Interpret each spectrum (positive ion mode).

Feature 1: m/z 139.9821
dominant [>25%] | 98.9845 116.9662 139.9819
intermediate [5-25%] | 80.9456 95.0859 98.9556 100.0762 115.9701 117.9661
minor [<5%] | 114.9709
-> Unknown. Retention 5.4 min.

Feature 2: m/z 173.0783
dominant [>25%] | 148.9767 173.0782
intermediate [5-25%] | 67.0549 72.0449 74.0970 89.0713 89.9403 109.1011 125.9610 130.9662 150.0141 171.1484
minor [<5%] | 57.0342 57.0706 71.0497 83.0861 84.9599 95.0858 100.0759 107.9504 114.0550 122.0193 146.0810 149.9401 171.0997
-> Best ion formula, uncertain: C6H14NaO4+. This spectrum alone may not be enough to confirm it. Retention 5.4 min.

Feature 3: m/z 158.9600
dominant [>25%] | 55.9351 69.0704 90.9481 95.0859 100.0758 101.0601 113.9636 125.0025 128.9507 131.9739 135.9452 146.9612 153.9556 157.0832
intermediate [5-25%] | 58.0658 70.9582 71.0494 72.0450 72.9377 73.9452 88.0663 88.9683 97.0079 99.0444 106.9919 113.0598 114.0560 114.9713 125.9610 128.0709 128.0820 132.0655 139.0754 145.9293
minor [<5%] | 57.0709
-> Mass differences fit CH2O to 128.9507. Retention 5.4 min.

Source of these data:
Instrument: Q Exactive
Preparation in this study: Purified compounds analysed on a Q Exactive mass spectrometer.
Sample: run type: standard; method: Q Exactive
Title: Theonella swinhoei standards
